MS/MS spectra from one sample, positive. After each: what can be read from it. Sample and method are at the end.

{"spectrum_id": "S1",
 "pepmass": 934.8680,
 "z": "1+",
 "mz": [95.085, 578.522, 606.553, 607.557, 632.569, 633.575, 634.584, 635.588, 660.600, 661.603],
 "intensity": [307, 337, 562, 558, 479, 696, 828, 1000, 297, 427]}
Ion formula C59H114NO6+; adduct and structure open. The selected precursor is its M+2 isotope peak. tR 72.5 min.

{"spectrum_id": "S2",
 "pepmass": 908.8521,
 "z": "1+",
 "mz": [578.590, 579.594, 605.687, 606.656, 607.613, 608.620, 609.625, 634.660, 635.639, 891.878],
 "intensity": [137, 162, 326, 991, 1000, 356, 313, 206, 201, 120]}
Best ion formula, uncertain: C57H112NO6+. The selected precursor is its M+2 isotope peak. tR 72.5 min.

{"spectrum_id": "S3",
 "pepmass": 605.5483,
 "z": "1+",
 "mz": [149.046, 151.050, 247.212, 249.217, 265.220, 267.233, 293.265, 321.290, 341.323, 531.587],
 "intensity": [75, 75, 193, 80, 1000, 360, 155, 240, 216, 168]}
Ion formula C39H73O4+; adduct and structure open. This scan alone may not settle the call. tR 72.6 min.

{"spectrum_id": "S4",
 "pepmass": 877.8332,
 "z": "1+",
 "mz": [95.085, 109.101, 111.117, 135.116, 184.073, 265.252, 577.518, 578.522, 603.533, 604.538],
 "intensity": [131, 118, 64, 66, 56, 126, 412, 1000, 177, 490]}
By mass alone: 135.116 C10H15+, 111.117 C8H15+, 109.101 C8H13+, 95.085 C7H11+. tR 72.6 min.

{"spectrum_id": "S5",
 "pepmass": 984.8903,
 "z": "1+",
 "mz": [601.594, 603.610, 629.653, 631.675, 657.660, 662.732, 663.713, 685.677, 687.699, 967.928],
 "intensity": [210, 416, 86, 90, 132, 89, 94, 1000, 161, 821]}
Best ion formula, uncertain: C63H118NO6+. This scan alone may not settle the call. tR 72.6 min.

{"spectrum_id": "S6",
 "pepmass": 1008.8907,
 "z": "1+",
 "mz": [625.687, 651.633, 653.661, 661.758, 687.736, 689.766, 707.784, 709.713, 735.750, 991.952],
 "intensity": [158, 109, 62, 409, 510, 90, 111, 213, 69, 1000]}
Best ion formula, uncertain: C65H118NO6+. tR 72.6 min.

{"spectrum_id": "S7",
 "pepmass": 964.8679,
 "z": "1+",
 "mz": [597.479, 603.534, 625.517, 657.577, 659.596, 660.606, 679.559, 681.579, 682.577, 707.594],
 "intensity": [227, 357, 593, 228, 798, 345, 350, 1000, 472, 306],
 "annotation": ["", "C39H71O4+", "C41H69O4+", "", "C43H79O4+", "C46H78NO+", "", "C45H77O4+", "C44H76NO4+", "C47H79O4+"]}
Best ion formula, uncertain: C63H114NO5+. This scan alone may not settle the call. (p = 0.78). tR 72.7 min.

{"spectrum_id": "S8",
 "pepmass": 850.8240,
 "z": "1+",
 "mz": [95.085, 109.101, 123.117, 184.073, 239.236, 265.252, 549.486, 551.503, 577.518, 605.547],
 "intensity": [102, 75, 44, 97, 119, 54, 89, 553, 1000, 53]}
Best ion formula, uncertain: C54H108NO5+. This scan alone may not settle the call. Much of the strong signal is not assigned to this ion. tR 72.7 min.

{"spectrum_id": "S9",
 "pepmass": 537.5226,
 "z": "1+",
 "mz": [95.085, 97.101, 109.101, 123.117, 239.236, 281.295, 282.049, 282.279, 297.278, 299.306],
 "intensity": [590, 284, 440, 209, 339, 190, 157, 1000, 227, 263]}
By mass alone: 123.117 C9H15+, 109.101 C8H13+, 97.101 C7H13+, 95.085 C7H11+. tR 72.7 min.

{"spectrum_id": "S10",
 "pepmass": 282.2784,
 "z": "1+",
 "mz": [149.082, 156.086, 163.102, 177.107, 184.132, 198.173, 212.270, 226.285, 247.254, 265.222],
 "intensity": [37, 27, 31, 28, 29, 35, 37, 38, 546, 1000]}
Best ion formula, uncertain: C18H36NO+. Much of the strong signal is not assigned to this ion. tR 72.7 min.

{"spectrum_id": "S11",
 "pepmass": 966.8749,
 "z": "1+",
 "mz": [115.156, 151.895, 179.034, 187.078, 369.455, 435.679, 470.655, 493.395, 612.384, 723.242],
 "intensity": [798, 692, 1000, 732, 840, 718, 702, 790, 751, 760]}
Best ion formula, uncertain: C63H114NO5+. The selected precursor is its M+2 isotope peak. tR 72.8 min.

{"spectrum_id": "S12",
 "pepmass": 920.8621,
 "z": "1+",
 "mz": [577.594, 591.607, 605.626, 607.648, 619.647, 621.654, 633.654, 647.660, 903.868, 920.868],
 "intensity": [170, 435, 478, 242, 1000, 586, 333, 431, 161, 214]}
Ion formula C58H114NO6+; adduct and structure open. tR 72.9 min.

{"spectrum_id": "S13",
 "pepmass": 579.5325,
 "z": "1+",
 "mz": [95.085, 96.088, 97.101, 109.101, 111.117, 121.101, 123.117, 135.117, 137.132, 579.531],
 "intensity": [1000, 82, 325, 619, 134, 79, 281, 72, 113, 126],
 "annotation": ["C7H11+", "", "C7H13+", "C8H13+", "C8H15+", "C9H13+", "C9H15+", "C10H15+", "C10H17+", "C37H71O4+ (precursor)"]}
Best ion formula, uncertain: C37H71O4+. tR 72.9 min.

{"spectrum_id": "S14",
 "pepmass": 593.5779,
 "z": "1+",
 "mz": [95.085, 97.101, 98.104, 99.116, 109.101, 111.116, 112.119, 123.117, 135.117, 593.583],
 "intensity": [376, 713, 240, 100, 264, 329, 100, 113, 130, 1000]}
By mass alone: 135.117 C10H15+, 123.117 C9H15+, 111.116 C8H15+, 109.101 C8H13+, 99.116 C7H15+, 97.101 C7H13+, 95.085 C7H11+. tR 73.0 min.

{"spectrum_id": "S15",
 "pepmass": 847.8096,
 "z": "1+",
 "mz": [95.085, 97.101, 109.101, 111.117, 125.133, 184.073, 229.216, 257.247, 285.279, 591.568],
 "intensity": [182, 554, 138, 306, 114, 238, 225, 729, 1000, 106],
 "annotation": ["C7H11+", "C7H13+", "C8H13+", "C8H15+", "C9H17+", "C9H12O4+•", "C14H29O2+", "C16H33O2+", "C18H37O2+", "C39H75O3+"]}
Best ion formula, uncertain: C55H107O5+. tR 73.0 min.

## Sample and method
Species: Homo sapiens
Mass spectrometer: LTQ Orbitrap Velos
Sample: method: lipidomics, positive mode; material: Calu-3 2B4 cells; time: 12 hours; treatment: MERS-CoV delta35 mutant infection
Study: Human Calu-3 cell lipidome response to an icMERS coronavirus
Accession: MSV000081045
